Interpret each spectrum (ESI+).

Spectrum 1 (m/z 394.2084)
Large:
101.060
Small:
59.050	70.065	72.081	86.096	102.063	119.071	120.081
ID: Small ions: 119.071 C5H11O3+, 86.096 C5H12N+. Candidate ion formulas, none certain: C17H32NO9+ (score 0.18, explains 84%). Eluted at 214 s.

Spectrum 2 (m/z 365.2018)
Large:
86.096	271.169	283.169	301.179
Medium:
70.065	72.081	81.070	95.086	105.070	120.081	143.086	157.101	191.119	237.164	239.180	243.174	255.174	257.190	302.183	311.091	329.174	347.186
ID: Small ions: 157.101 C12H13+, 143.086 C11H11+, 120.081 C8H10N+, 105.070 C8H9+, 95.086 C7H11+, 86.096 C5H12N+, 81.070 C6H9+, 72.081 C4H10N+, 70.065 C4H8N+. Eluted at 169 s.

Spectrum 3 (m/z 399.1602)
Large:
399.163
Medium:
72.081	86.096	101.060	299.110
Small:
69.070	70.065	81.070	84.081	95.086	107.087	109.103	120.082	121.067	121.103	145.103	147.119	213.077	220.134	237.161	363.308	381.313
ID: Small ions: 107.087 C8H11+, 95.086 C7H11+, 86.096 C5H12N+, 84.081 C5H10N+, 81.070 C6H9+, 72.081 C4H10N+, 70.065 C4H8N+, 69.070 C5H9+. Eluted at 214 s.

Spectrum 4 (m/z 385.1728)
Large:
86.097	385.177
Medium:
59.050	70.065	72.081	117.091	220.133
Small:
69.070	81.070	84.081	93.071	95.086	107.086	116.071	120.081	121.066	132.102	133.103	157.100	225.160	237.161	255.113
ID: Small ions: 120.081 C8H10N+, 116.071 C5H10NO2+, 107.086 C8H11+, 95.086 C7H11+, 93.071 C7H9+, 86.097 C5H12N+, 84.081 C5H10N+, 81.070 C6H9+, 72.081 C4H10N+, 70.065 C4H8N+, 69.070 C5H9+, 59.050 C3H7O+. Eluted at 199 s.

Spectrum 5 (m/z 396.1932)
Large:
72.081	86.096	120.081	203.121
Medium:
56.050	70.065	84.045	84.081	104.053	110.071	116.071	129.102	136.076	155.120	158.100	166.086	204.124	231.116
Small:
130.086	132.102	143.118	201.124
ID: Small ions: 120.081 C8H10N+, 116.071 C5H10NO2+, 86.096 C5H12N+, 84.081 C5H10N+, 84.045 C4H6NO+, 72.081 C4H10N+, 70.065 C4H8N+, 56.050 C3H6N+. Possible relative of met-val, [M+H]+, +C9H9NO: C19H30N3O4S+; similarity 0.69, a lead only. Eluted at 157 s.

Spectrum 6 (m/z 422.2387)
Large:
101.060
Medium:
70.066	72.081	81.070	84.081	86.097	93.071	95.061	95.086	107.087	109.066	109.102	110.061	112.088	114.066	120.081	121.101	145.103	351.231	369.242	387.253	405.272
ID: Small ions: 120.081 C8H10N+, 110.061 C6H8NO+, 109.102 C8H13+, 109.066 C7H9O+, 107.087 C8H11+, 95.086 C7H11+, 95.061 C5H7N2+, 93.071 C7H9+, 86.097 C5H12N+, 84.081 C5H10N+, 81.070 C6H9+, 72.081 C4H10N+, 70.066 C4H8N+. Eluted at 214 s.

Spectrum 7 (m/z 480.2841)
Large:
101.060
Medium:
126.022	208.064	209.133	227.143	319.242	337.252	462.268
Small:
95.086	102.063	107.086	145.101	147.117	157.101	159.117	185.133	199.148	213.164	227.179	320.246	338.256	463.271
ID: Small ions: 159.117 C12H15+, 107.086 C8H11+. Eluted at 235 s.

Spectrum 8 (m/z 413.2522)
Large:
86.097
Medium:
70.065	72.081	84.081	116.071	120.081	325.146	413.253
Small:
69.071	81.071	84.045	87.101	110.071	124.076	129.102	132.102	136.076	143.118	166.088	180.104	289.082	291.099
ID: Small ions: 120.081 C8H10N+, 116.071 C5H10NO2+, 86.097 C5H12N+, 84.081 C5H10N+, 84.045 C4H6NO+, 72.081 C4H10N+, 70.065 C4H8N+. Eluted at 183 s.

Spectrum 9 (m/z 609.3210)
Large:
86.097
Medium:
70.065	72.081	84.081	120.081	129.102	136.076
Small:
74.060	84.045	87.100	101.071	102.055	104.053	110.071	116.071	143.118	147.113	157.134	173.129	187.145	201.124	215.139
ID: Small ions: 120.081 C8H10N+, 116.071 C5H10NO2+, 102.055 C4H8NO2+, 101.071 C4H9N2O+, 86.097 C5H12N+, 84.081 C5H10N+, 84.045 C4H6NO+, 74.060 C3H8NO+, 72.081 C4H10N+, 70.065 C4H8N+. Eluted at 165 s.

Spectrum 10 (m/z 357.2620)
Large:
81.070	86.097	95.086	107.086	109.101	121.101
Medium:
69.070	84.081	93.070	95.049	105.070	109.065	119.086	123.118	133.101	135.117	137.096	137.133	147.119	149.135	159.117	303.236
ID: Small ions: 159.117 C12H15+, 137.133 C10H17+, 135.117 C10H15+, 133.101 C10H13+, 119.086 C9H11+, 109.101 C8H13+, 107.086 C8H11+, 105.070 C8H9+, 95.086 C7H11+, 93.070 C7H9+, 86.097 C5H12N+, 84.081 C5H10N+, 81.070 C6H9+, 69.070 C5H9+. Eluted at 211 s.

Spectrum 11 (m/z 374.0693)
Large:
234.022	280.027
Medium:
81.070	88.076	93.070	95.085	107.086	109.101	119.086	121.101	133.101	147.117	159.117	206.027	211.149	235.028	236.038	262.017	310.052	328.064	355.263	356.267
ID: Ion formula probably C18H16NO6S+. Confidence 0.50. Eluted at 212 s.
Annotated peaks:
328.064: C17H14NO4S+ (CH2O2 lost)
310.052: C17H12NO3S+ (CH2O2 + H2O lost)
280.027: C12H10NO5S+ (C6H6O lost)
262.017: C12H8NO4S+
236.038: C11H10NO3S+
234.022: C11H8NO3S+
206.027: C10H8NO2S+
119.086: C9H11+
107.086: C8H11+
93.070: C7H9+
81.070: C6H9+

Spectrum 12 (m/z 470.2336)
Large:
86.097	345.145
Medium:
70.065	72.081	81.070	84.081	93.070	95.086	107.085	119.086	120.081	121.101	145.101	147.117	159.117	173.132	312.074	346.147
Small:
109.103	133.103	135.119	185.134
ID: Small ions: 173.132 C13H17+, 159.117 C12H15+, 147.117 C11H15+, 145.101 C11H13+, 120.081 C8H10N+, 119.086 C9H11+, 109.103 C8H13+, 107.085 C8H11+, 95.086 C7H11+, 93.070 C7H9+, 86.097 C5H12N+, 84.081 C5H10N+, 81.070 C6H9+, 72.081 C4H10N+, 70.065 C4H8N+. Candidate ion formulas, none certain: C18H36N3O11+ (score 0.14, explains 92%). Eluted at 213 s.

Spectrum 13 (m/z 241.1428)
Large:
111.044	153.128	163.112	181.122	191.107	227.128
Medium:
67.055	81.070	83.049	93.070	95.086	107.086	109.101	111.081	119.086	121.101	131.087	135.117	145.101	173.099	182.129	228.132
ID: Likely formula C13H20O4 ([M+H]+, ion C13H21O4+). Confidence 0.71. Eluted at 232 s.
Possible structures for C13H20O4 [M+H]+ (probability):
methyl 7-(3-hydroxy-5-oxocyclopenten-1-yl)heptanoate, COC(=O)CCCCCCC1=CC(O)CC1=O 9%
methyl 7-(2,5-dioxocyclopentyl)heptanoate, COC(=O)CCCCCCC1C(=O)CCC1=O 9%
methyl 7-(2-methyl-5-oxo-2H-furan-4-yl)heptanoate, COC(=O)CCCCCCC1=CC(C)OC1=O 4%
methyl 7-(4-hydroxy-5-oxocyclopenten-1-yl)heptanoate, COC(=O)CCCCCCC1=CCC(O)C1=O 4%
not listed 74%
Annotated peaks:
227.128: C12H19O4+ (CH2 lost)
191.107: C12H15O2+ (CH6O2 lost)
181.122: C11H17O2+ (C2H4O2 lost)
163.112: C11H15O+ (C2H6O3 lost)
153.128: C10H17O+ (C3H4O3 lost)
145.101: C11H13+ (C2H8O4 lost)
135.117: C10H15+
119.086: C9H11+
111.081: C7H11O+
111.044: C6H7O2+
109.101: C8H13+
107.086: C8H11+
95.086: C7H11+
93.070: C7H9+
83.049: C5H7O+
81.070: C6H9+
67.055: C5H7+

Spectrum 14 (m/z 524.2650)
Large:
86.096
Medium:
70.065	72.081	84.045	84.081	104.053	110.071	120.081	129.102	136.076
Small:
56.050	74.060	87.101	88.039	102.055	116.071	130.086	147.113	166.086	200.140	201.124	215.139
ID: Small ions: 120.081 C8H10N+, 116.071 C5H10NO2+, 102.055 C4H8NO2+, 88.039 C3H6NO2+, 86.096 C5H12N+, 84.081 C5H10N+, 84.045 C4H6NO+, 74.060 C3H8NO+, 72.081 C4H10N+, 70.065 C4H8N+, 56.050 C3H6N+. Eluted at 161 s.

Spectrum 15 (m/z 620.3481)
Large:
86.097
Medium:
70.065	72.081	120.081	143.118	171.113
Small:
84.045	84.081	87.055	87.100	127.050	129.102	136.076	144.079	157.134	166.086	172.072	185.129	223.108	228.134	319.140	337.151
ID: Small ions: 120.081 C8H10N+, 86.097 C5H12N+, 84.081 C5H10N+, 72.081 C4H10N+, 70.065 C4H8N+. Eluted at 157 s.

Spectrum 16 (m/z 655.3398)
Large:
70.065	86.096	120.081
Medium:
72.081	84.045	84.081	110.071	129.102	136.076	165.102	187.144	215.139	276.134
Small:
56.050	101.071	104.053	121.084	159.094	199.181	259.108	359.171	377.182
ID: Likely formula C33H46N6O8 ([M+H]+, ion C33H47N6O8+). This scan alone may not settle the call. Confidence 0.77. Eluted at 184 s.
Annotated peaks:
377.182: C18H25N4O5+
276.134: C14H18N3O3+
259.108: C14H15N2O3+
215.139: C10H19N2O3+
199.181: C11H23N2O+
187.144: C9H19N2O2+
165.102: C9H13N2O+
136.076: C8H10NO+
129.102: C6H13N2O+
120.081: C8H10N+
110.071: C5H8N3+
101.071: C4H9N2O+
86.096: C5H12N+
84.081: C5H10N+
84.045: C4H6NO+
72.081: C4H10N+
70.065: C4H8N+
56.050: C3H6N+

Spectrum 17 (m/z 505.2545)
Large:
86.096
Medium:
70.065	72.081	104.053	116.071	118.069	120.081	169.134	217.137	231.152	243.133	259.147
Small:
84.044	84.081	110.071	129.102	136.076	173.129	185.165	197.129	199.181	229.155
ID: Small ions: 120.081 C8H10N+, 116.071 C5H10NO2+, 86.096 C5H12N+, 84.081 C5H10N+, 84.044 C4H6NO+, 72.081 C4H10N+, 70.065 C4H8N+. Eluted at 162 s.

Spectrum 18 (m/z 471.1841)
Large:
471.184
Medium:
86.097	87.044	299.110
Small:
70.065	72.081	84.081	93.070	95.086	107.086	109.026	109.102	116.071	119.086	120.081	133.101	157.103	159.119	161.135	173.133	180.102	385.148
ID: Small ions: 173.133 C13H17+, 133.101 C10H13+, 120.081 C8H10N+, 119.086 C9H11+, 116.071 C5H10NO2+, 109.102 C8H13+, 107.086 C8H11+, 95.086 C7H11+, 93.070 C7H9+, 87.044 C4H7O2+, 86.097 C5H12N+, 84.081 C5H10N+, 72.081 C4H10N+, 70.065 C4H8N+. Eluted at 205 s.

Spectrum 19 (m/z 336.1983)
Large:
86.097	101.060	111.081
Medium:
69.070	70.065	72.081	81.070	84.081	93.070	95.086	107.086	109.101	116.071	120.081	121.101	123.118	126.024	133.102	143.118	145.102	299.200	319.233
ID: Small ions: 145.102 C11H13+, 133.102 C10H13+, 120.081 C8H10N+, 116.071 C5H10NO2+, 109.101 C8H13+, 107.086 C8H11+, 95.086 C7H11+, 93.070 C7H9+, 86.097 C5H12N+, 84.081 C5H10N+, 81.070 C6H9+, 72.081 C4H10N+, 70.065 C4H8N+, 69.070 C5H9+. Candidate ion formulas, none certain: C22H26NO2+ (score 0.17, explains 88%). Eluted at 184 s.

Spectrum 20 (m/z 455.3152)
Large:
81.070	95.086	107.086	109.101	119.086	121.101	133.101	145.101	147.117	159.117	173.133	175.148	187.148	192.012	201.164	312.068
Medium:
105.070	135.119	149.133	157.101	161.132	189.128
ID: Small ions: 173.133 C13H17+, 161.132 C12H17+, 159.117 C12H15+, 157.101 C12H13+, 149.133 C11H17+, 147.117 C11H15+, 145.101 C11H13+, 133.101 C10H13+, 119.086 C9H11+, 109.101 C8H13+, 107.086 C8H11+, 105.070 C8H9+, 95.086 C7H11+, 81.070 C6H9+. Eluted at 243 s.

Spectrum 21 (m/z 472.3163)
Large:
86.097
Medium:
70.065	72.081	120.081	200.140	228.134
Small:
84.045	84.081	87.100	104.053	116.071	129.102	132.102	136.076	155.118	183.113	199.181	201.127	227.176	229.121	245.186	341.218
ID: Likely formula C22H41N5O6 ([M+H]+, ion C22H42N5O6+). Confidence 0.90. Eluted at 170 s.
Annotated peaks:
245.186: C12H25N2O3+
228.134: C10H18N3O3+
201.127: C14H17O+
200.140: C9H18N3O2+
199.181: C11H23N2O+
183.113: C9H15N2O2+
155.118: C8H15N2O+
132.102: C6H14NO2+
129.102: C6H13N2O+
120.081: C8H10N+
116.071: C5H10NO2+
86.097: C5H12N+
84.081: C5H10N+
72.081: C4H10N+
70.065: C4H8N+

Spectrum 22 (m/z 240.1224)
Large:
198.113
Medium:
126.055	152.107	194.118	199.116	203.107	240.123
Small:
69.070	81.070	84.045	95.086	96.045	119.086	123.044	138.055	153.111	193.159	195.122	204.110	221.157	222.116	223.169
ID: Likely formula C12H17NO4 ([M+H]+, ion C12H18NO4+). Confidence 0.78. Eluted at 199 s.
Annotated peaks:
240.123: precursor
198.113: C10H16NO3+ (C2H2O lost)
194.118: C11H16NO2+ (CH2O2 lost)
152.107: C9H14NO+ (C3H4O3 lost)
138.055: C7H8NO2+
126.055: C6H8NO2+
123.044: C7H7O2+
96.045: C5H6NO+
95.086: C7H11+
69.070: C5H9+

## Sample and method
Species: Mus musculus
Acquired on: Q-Exactive
Preparation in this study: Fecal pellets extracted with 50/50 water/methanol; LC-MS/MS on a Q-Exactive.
Run details: setting: In chamber; medium: high-fat diet; treatment: intermittent hypoxia (IHH); dose: 8 weeks; material: feces; genotype: LDLR knockout; time: collection 1; latitude and longitude as deposited: 32.84 N, 117.26 W; cage: 2; extract: 50/50 water/methanol
Study: Mouse Fecal Metabolites
